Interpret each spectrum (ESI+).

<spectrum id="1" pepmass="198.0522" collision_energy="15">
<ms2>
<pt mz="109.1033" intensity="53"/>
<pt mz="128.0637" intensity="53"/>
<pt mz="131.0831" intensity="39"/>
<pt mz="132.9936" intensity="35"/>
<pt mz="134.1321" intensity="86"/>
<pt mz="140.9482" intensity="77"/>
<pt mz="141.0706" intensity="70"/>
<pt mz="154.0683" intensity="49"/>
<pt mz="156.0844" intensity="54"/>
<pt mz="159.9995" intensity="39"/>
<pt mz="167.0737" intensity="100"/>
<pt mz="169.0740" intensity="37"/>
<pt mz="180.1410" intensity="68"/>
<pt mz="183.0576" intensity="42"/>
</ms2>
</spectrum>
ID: Composition C10H9NNaO2+; not identified further. This ion alone may not settle the call. Some main peaks are unassigned, so the spectrum may be mixed. Elutes at 165 s.

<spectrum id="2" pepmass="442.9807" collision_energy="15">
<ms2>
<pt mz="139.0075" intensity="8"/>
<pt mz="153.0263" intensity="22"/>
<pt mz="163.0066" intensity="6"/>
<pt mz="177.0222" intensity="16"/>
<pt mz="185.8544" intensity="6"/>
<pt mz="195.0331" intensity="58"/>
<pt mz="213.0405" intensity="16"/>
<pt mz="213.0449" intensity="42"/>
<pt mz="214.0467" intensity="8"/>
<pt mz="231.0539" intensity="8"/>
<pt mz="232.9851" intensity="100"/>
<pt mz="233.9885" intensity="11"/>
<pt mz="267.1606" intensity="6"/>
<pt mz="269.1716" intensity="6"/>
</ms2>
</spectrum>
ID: Reads as inorganic or metal-containing ion. This scan alone may not settle the call. Confidence 0.78. Elutes at 167 s.

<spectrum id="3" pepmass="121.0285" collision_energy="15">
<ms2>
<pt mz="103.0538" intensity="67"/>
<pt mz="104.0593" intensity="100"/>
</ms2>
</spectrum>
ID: Ion formula probably C7H5O2+. Possibly formed in the source. Some main peaks are unassigned, so the spectrum may be mixed. Elutes at 168 s.

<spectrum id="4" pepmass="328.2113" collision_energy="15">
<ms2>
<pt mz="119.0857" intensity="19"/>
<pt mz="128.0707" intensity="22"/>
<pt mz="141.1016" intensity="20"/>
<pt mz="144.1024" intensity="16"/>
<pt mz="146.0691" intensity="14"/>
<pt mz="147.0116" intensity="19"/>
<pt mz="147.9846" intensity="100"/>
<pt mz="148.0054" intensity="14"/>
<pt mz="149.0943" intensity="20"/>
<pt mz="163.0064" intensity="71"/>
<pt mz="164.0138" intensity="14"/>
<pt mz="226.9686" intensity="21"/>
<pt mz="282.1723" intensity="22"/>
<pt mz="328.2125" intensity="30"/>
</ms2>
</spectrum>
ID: Low-mass fragments fit 119.0857 C9H11+. Elutes at 168 s.

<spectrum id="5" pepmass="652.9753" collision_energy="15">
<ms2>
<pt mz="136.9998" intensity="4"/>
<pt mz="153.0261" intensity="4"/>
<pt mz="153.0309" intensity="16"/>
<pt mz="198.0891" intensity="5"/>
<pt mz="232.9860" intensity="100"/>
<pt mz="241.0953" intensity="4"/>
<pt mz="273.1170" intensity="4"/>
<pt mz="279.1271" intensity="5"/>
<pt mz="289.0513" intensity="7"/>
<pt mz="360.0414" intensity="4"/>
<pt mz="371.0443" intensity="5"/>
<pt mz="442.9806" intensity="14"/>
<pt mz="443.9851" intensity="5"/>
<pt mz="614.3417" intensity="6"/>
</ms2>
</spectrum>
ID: Reads as inorganic or metal-containing ion. This scan alone may not settle the call. Confidence 0.78. Elutes at 169 s.

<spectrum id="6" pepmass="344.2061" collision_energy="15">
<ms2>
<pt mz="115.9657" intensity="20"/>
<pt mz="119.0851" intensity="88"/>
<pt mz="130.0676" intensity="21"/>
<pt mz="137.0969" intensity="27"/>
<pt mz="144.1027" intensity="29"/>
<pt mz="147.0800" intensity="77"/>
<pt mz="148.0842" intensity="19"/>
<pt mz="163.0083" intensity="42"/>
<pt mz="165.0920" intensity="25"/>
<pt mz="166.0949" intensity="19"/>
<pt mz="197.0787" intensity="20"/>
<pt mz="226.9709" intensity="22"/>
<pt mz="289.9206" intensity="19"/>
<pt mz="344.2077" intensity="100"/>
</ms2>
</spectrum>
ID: Composition C17H30NO6+; not identified further. This scan alone may not settle the call. Elutes at 171 s.

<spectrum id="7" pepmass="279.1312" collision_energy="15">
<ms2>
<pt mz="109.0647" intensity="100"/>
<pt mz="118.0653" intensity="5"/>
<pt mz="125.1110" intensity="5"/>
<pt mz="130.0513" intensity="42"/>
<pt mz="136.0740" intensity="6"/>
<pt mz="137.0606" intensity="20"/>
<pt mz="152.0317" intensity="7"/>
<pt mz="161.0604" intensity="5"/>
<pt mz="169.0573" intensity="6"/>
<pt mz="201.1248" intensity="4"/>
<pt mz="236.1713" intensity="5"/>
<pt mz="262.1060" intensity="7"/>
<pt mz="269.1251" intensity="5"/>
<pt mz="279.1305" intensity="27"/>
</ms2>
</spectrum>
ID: Ion formula probably C12H20N2NaO4+. This scan alone may not settle the call. Confidence 0.79. Elutes at 171 s.

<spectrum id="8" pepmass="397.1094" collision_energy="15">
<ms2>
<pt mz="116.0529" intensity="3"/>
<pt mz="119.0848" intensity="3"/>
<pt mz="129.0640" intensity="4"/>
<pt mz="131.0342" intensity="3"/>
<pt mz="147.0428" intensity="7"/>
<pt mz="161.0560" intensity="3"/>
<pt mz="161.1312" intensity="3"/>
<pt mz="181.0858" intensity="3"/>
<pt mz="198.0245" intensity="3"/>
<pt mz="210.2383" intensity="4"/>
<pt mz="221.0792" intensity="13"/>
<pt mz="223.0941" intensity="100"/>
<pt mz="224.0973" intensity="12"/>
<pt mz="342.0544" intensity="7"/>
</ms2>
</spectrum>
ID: Losses from the precursor: C6H8O6 to 221.0792. Elutes at 172 s.

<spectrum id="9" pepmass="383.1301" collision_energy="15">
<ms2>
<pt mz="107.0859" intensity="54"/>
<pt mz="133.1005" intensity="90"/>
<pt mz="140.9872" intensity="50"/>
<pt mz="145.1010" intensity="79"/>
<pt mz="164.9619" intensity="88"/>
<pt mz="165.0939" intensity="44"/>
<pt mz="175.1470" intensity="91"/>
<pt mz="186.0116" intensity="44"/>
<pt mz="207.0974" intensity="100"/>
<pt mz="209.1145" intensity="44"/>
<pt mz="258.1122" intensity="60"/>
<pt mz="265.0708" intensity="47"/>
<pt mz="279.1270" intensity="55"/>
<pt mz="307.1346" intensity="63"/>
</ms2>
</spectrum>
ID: Losses from the precursor: C6H8O6 to 207.0974. Low-mass fragments fit 107.0859 C8H11+. Elutes at 173 s.

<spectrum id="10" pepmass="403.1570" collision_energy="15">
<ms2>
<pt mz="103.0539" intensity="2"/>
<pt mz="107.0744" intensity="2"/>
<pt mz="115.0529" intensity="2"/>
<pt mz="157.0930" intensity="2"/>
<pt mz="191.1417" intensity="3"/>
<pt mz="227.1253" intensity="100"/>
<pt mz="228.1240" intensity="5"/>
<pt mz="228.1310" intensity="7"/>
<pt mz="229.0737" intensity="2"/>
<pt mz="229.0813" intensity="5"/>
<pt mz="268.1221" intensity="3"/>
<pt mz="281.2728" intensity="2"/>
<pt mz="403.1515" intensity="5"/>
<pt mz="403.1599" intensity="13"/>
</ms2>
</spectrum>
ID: Losses from the precursor: C6H8O6 to 227.1253. Ion formula probably C16H28NaO10+. Confidence 0.54. Elutes at 175 s.

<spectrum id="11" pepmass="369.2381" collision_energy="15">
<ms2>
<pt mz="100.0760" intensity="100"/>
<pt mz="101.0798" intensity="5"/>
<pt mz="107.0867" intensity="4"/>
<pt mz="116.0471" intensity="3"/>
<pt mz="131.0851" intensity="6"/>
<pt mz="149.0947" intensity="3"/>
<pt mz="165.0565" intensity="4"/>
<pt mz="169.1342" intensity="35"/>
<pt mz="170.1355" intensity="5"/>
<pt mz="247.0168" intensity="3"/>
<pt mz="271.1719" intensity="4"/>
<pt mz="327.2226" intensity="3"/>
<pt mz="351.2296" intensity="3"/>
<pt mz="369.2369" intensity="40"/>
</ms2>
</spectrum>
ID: Ion formula probably C19H33N2O5+. Confidence 0.90. Elutes at 176 s.

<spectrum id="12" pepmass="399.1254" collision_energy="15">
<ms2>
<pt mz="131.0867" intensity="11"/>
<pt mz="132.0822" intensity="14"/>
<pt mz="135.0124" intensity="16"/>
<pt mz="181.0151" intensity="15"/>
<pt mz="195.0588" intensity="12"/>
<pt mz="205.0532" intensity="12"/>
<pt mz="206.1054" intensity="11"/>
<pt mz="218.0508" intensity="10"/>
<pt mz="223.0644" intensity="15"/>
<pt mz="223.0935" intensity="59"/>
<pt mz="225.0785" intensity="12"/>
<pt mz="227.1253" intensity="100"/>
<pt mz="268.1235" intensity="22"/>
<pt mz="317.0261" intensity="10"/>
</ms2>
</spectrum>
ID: Losses from the precursor: C6H8O6 to 223.0935. Low-mass fragments fit 131.0867 C10H11+. Elutes at 176 s.

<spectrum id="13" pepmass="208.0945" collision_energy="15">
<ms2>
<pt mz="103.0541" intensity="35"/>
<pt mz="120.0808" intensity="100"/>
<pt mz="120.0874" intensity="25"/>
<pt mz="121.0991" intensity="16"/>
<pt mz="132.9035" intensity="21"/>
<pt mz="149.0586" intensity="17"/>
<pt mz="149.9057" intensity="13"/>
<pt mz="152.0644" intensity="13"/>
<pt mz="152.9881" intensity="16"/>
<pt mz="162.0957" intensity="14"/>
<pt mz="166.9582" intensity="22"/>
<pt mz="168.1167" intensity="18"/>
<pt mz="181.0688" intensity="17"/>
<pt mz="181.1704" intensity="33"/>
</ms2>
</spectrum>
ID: No annotation. Elutes at 177 s.

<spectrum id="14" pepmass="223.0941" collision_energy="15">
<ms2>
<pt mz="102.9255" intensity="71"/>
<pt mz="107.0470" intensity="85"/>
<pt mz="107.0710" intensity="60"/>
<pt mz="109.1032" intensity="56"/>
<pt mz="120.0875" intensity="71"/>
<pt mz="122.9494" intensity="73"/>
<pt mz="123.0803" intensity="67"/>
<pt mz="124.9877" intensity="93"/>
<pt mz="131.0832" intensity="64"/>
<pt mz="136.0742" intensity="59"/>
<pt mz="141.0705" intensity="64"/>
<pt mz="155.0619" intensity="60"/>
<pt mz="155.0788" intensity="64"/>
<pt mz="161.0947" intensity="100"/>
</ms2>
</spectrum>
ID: Assigned ions: 161.0947 C9H14NaO+, 123.0803 C8H11O+, 107.0710 C4H11O3+, 107.0470 C5H8NaO+. Ion formula probably C10H16NaO4+. Some main peaks are unassigned, so the spectrum may be mixed. Elutes at 177 s.

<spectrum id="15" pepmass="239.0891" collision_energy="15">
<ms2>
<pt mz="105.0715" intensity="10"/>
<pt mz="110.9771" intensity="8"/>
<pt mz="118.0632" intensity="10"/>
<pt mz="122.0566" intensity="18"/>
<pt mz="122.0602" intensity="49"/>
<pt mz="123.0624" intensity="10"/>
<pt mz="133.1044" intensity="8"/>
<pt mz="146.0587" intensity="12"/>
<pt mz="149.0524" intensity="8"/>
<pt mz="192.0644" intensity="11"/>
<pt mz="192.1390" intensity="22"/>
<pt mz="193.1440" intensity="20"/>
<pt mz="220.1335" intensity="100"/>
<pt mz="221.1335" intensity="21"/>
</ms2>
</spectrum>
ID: Unassigned. Elutes at 179 s.

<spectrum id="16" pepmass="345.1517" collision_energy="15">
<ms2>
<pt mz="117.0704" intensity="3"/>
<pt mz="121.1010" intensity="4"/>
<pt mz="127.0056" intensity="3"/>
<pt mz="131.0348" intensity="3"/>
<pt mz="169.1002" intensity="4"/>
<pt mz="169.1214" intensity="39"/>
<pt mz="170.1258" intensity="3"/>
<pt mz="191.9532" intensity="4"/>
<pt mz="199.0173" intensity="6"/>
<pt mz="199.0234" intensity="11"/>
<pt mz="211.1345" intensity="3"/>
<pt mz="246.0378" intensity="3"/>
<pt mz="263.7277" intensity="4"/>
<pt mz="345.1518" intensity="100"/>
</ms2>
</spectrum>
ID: Losses from the precursor: C6H8O6 to 169.1214. Ion formula probably C14H26NaO8+. This scan alone may not settle the call. Confidence 0.80. Elutes at 182 s.

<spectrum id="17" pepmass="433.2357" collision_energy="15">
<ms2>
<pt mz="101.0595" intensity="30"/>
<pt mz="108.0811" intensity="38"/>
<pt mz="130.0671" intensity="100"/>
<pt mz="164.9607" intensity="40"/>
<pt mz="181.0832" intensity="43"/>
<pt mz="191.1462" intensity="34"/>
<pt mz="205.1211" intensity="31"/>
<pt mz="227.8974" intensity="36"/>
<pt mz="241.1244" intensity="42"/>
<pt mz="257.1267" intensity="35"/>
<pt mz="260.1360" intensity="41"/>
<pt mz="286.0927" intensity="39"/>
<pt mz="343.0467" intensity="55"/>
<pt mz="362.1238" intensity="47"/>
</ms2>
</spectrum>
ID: Ion formula probably C20H37N2O6S+. This scan alone may not settle the call. Elutes at 184 s.

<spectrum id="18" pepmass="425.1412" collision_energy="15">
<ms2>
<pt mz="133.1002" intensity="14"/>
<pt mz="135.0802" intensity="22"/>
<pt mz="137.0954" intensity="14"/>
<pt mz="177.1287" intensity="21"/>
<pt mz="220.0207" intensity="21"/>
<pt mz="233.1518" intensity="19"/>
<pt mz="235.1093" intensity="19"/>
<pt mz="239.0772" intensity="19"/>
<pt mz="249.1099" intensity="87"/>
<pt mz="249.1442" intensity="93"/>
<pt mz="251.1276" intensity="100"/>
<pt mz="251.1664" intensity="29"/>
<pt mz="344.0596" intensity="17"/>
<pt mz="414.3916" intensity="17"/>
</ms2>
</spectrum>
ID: Losses from the precursor: C6H8O6 to 249.1099. Ion formula probably C18H26NaO10+. This scan alone may not settle the call. Confidence 0.70. Elutes at 185 s.

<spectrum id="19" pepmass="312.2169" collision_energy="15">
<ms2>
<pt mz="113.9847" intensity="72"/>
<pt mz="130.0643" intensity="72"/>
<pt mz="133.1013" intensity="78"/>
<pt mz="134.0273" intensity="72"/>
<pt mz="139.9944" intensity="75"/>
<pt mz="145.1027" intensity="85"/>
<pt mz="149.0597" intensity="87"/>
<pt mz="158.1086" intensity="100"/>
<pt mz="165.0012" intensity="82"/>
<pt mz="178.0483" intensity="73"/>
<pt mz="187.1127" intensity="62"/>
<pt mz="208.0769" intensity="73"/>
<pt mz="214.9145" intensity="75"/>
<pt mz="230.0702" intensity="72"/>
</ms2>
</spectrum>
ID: Main product ions: 149.0597 C9H9O2+, 145.1027 C11H13+. Ion formula probably C17H30NO4+. Some main peaks are unassigned, so the spectrum may be mixed. Elutes at 185 s.

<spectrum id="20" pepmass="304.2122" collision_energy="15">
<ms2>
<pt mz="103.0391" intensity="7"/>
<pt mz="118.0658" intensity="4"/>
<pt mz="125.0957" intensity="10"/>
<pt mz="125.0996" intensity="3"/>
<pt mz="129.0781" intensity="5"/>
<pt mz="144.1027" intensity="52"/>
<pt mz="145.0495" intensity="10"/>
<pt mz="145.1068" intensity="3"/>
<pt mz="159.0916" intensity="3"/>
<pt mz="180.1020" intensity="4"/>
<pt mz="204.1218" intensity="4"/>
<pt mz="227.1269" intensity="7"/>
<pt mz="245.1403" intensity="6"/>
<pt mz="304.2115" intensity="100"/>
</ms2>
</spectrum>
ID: Losses from the precursor: C3H9N to 245.1403. Fragments: 145.0495 C6H9O4+, 144.1027 C7H14NO2+, 125.0957 C8H13O+. Probably CAR 8:0;O, C15H29NO5, as [M+H]+. Confidence 0.71. Elutes at 187 s.

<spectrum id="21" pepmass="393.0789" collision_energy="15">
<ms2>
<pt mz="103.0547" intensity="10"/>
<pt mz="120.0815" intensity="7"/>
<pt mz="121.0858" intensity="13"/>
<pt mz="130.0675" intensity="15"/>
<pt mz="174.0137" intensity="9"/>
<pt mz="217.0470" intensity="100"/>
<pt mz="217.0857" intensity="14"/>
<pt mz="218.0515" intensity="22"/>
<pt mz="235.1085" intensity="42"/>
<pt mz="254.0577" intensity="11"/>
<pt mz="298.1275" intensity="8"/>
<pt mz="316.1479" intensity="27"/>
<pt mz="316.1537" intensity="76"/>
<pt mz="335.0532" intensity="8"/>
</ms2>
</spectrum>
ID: Losses from the precursor: C6H8O6 to 217.0470. Ion formula probably C16H18NaO10+. Confidence 0.57. Elutes at 189 s.

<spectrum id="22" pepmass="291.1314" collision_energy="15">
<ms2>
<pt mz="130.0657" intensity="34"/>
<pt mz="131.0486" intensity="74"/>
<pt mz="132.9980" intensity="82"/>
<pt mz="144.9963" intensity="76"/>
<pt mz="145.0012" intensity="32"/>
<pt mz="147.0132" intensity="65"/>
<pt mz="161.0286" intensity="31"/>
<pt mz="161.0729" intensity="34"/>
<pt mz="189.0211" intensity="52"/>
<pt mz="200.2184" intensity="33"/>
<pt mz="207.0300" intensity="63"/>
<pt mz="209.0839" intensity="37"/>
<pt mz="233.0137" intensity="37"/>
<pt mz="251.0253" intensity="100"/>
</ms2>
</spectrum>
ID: Not annotated. Elutes at 189 s.

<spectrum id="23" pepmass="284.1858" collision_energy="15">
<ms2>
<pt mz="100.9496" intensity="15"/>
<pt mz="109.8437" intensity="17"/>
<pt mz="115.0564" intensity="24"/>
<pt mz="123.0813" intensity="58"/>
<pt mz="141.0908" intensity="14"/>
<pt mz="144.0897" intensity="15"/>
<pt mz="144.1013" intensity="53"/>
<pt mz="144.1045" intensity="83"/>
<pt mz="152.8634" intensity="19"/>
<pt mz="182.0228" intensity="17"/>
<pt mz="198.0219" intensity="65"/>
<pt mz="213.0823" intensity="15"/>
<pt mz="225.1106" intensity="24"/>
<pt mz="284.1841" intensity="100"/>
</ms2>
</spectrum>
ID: Ion formula probably C15H26NO4+. This scan alone may not settle the call. Some main peaks are unassigned, so the spectrum may be mixed. Elutes at 191 s.

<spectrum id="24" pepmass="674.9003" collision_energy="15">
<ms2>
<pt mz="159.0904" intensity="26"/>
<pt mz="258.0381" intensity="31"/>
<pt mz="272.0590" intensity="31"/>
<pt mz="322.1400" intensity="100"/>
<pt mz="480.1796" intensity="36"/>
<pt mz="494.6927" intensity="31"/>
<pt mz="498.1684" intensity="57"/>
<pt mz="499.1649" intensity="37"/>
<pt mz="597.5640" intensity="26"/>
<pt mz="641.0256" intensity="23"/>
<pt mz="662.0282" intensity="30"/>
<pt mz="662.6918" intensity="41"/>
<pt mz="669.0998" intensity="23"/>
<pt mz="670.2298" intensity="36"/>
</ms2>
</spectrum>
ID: No annotation. The spectrum may be mixed. Elutes at 194 s.

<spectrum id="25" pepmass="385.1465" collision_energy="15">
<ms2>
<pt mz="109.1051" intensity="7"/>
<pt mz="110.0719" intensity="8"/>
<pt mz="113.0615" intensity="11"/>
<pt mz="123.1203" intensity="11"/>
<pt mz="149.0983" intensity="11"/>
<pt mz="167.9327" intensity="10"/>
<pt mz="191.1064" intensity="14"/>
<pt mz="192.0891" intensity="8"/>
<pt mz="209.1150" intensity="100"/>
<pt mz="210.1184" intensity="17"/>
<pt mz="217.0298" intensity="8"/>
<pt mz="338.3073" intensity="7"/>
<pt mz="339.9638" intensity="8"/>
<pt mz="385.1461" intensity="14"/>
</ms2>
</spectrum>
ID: Losses from the precursor: C6H8O6 to 209.1150. Ion formula probably C16H26NaO9+. Confidence 0.57. Elutes at 195 s.

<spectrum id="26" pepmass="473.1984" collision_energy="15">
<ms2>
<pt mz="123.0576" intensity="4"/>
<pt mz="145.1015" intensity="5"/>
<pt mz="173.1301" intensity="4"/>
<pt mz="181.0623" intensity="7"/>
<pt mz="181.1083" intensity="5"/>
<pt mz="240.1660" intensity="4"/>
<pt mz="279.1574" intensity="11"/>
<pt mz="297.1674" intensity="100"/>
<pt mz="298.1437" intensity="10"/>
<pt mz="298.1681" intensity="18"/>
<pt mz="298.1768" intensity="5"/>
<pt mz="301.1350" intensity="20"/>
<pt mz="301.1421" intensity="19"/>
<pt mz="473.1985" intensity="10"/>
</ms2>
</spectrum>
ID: Losses from the precursor: C6H8O6 to 297.1674. C20H34NaO11+; most likely C20H34O11 as [M+Na]+. No structure assigned. This scan alone may not settle the call. Confidence 0.74. Elutes at 197 s.

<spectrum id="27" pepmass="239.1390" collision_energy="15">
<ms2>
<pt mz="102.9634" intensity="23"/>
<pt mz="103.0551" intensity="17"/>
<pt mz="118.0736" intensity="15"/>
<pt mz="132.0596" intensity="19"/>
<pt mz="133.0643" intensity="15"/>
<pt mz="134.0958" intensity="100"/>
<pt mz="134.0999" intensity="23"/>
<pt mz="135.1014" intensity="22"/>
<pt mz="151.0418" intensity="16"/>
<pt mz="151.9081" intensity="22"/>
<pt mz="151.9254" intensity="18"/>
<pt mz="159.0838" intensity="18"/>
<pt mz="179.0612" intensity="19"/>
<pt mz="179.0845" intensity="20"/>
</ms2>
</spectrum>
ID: Composition C12H19N2O3+; not identified further. This scan alone may not settle the call. Some main peaks are unassigned, so the spectrum may be mixed. Elutes at 200 s.

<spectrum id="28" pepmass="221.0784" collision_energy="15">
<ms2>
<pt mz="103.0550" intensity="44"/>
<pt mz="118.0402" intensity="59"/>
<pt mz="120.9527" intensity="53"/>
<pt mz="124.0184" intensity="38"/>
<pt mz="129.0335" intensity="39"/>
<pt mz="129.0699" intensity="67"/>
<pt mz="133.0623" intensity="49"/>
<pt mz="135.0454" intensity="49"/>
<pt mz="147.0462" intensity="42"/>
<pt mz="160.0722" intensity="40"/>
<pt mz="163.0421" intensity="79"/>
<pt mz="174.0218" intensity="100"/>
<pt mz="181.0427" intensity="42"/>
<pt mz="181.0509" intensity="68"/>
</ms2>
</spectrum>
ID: Ion formula probably C10H14NaO4+. This ion alone may not settle the call. Some main peaks are unassigned, so the spectrum may be mixed. Elutes at 204 s.

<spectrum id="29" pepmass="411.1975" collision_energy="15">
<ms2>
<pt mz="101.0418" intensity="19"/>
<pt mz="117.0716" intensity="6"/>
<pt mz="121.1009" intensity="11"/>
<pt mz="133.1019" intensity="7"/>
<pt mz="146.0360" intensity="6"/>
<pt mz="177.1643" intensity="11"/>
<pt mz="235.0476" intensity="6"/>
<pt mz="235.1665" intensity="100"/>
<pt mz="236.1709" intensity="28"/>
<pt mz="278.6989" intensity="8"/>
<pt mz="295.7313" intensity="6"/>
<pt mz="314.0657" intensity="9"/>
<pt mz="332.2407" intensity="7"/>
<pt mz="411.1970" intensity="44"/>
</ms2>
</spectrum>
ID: Losses from the precursor: C6H8O6 to 235.1665. Low-mass fragments fit 133.1019 C10H13+. Elutes at 205 s.

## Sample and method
Mass spectrometer: Waters SYNAPT G2-S
